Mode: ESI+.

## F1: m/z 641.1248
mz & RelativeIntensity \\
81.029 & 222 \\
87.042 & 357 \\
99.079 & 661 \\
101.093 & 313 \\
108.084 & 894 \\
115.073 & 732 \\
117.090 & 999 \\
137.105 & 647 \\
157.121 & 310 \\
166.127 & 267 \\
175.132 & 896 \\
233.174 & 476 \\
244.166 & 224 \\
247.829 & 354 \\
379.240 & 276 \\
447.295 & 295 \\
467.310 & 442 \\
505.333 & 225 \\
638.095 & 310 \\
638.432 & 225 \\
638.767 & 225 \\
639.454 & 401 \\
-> By mass alone: 157.121 C9H17O2+. Observed at 9.3 min.

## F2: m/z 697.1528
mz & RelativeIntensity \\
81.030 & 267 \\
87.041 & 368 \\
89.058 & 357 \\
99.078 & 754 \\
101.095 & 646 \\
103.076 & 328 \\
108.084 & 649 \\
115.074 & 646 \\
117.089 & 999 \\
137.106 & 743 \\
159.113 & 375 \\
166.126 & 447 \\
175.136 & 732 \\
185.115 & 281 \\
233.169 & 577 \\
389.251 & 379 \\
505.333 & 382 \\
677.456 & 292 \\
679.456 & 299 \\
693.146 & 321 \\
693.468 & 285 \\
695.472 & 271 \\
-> By mass alone: 137.106 C8H13N2+. Observed at 9.3 min.

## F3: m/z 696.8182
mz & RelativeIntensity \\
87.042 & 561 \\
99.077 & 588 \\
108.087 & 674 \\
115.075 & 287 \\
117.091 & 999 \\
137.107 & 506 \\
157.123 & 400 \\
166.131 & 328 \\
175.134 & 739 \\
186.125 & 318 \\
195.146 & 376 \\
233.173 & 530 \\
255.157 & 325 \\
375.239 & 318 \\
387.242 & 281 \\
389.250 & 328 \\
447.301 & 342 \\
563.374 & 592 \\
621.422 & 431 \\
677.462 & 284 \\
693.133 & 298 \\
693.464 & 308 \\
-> By mass alone: 137.107 C8H13N2+, 115.075 C6H11O2+. Observed at 9.3 min.

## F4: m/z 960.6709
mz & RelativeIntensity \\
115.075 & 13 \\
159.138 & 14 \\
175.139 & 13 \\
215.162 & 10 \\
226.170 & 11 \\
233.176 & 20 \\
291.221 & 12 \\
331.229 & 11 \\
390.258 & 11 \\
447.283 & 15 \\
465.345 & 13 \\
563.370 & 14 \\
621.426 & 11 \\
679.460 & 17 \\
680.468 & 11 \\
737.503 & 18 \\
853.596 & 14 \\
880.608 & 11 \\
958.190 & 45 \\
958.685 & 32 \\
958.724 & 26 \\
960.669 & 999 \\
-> By mass alone: 115.075 C6H11O2+. Observed at 9.3 min.

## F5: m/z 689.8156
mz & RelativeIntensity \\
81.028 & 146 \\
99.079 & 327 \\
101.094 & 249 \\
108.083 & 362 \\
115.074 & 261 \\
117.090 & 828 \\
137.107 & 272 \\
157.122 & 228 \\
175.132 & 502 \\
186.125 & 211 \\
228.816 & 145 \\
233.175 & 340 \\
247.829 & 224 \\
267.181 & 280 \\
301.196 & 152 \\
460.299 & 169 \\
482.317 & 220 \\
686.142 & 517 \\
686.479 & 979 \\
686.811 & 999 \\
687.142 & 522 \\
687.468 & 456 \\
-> By mass alone: 157.122 C9H17O2+, 137.107 C8H13N2+, 117.090 C6H13O2+. Observed at 9.4 min.

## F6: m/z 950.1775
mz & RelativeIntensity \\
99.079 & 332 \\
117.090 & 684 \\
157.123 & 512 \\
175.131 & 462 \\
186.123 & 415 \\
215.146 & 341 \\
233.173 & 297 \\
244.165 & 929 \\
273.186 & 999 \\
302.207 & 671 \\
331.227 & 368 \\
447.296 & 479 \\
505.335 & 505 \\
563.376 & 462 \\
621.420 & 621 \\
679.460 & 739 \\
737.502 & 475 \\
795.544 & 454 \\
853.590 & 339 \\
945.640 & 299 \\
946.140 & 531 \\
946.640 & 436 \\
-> No confident match or formula. Observed at 9.4 min.

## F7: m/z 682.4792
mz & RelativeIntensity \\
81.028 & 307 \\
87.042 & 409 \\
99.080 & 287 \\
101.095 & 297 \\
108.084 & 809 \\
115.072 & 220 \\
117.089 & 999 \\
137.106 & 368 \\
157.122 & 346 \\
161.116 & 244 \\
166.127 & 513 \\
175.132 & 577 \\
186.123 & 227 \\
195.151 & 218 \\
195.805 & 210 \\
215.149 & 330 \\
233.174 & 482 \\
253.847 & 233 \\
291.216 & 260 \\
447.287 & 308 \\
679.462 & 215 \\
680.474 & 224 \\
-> By mass alone: 161.116 C8H17O3+, 157.122 C9H17O2+, 99.080 C6H11O+. Observed at 9.4 min.

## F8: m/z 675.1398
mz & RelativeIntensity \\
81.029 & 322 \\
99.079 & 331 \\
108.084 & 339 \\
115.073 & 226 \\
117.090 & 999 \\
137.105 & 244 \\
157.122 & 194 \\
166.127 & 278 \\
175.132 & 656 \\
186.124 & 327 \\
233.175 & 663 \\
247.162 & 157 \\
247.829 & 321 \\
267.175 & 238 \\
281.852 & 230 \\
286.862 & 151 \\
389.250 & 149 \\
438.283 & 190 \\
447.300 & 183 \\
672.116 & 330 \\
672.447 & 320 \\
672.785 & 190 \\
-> By mass alone: 157.122 C9H17O2+. Observed at 9.4 min.

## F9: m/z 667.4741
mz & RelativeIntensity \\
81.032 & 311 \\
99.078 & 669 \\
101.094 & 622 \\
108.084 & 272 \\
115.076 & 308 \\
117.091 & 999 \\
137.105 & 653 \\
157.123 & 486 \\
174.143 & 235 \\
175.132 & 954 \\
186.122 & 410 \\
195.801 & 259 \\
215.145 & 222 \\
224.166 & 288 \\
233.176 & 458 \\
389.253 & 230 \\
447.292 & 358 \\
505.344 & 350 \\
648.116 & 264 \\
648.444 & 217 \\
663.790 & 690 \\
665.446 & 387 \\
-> By mass alone: 117.091 C6H13O2+. Observed at 9.4 min.

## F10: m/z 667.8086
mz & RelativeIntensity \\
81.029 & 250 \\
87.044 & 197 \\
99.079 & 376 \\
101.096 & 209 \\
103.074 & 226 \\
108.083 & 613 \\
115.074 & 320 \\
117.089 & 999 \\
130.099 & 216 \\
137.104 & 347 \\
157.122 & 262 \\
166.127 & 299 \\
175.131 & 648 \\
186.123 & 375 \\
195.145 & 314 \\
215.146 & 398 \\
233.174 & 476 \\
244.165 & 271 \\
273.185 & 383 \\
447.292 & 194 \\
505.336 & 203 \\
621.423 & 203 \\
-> By mass alone: 157.122 C9H17O2+, 101.096 C6H13O+, 87.044 C4H7O2+. Observed at 9.4 min.

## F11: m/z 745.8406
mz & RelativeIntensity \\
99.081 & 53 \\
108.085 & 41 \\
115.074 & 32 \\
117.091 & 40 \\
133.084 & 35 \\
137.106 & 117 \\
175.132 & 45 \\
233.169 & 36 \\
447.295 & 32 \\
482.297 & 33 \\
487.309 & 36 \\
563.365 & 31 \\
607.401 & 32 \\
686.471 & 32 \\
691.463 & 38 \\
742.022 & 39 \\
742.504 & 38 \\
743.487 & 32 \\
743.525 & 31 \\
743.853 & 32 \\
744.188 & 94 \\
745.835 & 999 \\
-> By mass alone: 137.106 C8H13N2+, 99.081 C6H11O+. Observed at 9.4 min.

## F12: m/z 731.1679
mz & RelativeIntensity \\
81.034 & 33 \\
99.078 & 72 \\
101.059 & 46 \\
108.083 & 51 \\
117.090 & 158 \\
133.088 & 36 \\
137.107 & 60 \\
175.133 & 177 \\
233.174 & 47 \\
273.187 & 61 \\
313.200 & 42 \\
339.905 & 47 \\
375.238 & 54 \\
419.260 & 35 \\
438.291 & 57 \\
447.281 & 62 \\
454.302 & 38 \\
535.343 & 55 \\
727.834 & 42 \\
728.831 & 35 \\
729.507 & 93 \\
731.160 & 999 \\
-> By mass alone: 137.107 C8H13N2+, 101.059 C5H9O2+. Observed at 9.5 min.

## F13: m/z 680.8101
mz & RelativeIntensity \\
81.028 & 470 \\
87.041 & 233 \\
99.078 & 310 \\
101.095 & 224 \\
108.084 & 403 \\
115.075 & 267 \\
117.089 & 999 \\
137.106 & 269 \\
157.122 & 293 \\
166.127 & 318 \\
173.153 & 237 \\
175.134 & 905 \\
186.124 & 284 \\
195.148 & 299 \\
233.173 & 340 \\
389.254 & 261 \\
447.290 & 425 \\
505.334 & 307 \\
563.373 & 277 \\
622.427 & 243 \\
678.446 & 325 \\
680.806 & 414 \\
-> By mass alone: 173.153 C10H21O2+, 157.122 C9H17O2+, 137.106 C8H13N2+, 115.075 C6H11O2+, 101.095 C6H13O+. Observed at 9.5 min.

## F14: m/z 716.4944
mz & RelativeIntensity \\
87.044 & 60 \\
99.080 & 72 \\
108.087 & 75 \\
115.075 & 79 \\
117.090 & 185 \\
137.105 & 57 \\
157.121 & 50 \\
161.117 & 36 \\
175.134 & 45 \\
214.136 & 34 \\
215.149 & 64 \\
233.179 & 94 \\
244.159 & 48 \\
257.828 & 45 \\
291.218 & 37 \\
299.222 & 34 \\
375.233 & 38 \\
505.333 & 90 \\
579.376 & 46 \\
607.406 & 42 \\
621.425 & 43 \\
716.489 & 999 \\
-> By mass alone: 161.117 C8H17O3+, 157.121 C9H17O2+, 117.090 C6H13O2+, 115.075 C6H11O2+, 87.044 C4H7O2+. Observed at 9.5 min.

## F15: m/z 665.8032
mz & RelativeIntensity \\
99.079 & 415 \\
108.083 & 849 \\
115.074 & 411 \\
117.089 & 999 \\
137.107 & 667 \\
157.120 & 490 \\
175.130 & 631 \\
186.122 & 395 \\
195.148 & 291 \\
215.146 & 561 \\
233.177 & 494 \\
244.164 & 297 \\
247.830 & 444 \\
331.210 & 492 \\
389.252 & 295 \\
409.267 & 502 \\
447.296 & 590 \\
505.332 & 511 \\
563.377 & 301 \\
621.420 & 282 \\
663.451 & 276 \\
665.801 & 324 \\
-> By mass alone: 137.107 C8H13N2+. Observed at 9.6 min.

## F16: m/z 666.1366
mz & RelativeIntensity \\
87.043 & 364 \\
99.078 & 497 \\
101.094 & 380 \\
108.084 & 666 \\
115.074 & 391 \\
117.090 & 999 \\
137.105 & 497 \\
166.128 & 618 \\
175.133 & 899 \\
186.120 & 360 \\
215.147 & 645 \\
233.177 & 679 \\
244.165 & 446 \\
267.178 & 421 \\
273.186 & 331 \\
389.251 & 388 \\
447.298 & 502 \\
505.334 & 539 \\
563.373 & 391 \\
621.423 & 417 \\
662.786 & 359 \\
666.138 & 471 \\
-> By mass alone: 87.043 C4H7O2+. Observed at 9.6 min.

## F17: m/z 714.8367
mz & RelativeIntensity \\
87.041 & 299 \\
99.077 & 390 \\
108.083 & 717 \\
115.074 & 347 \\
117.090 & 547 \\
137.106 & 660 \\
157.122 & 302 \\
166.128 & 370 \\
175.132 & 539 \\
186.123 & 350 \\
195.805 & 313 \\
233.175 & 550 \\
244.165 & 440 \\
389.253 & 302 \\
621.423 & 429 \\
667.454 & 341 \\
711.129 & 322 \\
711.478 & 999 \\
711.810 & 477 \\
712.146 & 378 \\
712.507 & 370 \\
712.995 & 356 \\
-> By mass alone: 157.122 C9H17O2+. Observed at 9.6 min.

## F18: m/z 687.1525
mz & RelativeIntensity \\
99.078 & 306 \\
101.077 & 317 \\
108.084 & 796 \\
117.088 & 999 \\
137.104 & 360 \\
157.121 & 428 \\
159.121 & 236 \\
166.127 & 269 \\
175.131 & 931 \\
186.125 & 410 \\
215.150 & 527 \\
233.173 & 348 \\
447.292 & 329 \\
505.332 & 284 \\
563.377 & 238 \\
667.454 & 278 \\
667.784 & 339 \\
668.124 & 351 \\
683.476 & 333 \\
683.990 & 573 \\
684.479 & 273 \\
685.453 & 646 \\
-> Unknown. Observed at 9.6 min.

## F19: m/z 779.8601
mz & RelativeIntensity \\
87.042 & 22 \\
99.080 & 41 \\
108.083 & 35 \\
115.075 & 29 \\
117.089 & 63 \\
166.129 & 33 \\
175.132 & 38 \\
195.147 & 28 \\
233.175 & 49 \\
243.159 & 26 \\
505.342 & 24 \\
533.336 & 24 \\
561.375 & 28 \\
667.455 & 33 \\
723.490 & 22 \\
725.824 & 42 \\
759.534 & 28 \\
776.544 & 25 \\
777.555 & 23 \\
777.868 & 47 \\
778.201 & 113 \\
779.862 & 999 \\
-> Losses from the precursor: 3 H2O to 725.824. By mass alone: 115.075 C6H11O2+, 99.080 C6H11O+. Observed at 9.7 min.

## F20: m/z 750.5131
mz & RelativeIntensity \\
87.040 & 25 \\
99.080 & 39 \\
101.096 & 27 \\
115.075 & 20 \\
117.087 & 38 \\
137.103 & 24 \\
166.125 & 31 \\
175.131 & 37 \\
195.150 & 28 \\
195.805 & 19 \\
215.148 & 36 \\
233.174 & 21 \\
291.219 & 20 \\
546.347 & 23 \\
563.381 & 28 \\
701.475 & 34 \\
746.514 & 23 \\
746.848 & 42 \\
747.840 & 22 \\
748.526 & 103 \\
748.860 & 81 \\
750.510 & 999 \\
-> By mass alone: 115.075 C6H11O2+, 101.096 C6H13O+, 99.080 C6H11O+. Observed at 9.7 min.

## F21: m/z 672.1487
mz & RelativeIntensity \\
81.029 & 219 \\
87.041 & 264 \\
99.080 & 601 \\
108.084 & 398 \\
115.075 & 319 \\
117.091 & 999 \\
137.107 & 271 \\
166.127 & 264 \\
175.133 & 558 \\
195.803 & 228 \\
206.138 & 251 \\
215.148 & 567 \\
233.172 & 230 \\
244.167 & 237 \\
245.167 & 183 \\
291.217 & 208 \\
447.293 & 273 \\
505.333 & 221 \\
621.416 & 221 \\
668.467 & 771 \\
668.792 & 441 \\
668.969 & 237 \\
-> By mass alone: 137.107 C8H13N2+, 117.091 C6H13O2+, 115.075 C6H11O2+, 99.080 C6H11O+. Observed at 9.7 min.

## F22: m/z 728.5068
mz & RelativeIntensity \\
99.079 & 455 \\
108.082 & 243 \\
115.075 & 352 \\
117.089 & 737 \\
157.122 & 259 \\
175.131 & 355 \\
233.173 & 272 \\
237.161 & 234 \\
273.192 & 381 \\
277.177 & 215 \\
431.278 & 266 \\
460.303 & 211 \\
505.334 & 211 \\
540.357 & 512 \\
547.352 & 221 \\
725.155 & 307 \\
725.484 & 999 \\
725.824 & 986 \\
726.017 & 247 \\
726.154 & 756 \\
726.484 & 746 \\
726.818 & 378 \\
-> By mass alone: 157.122 C9H17O2+, 115.075 C6H11O2+. Observed at 9.8 min.
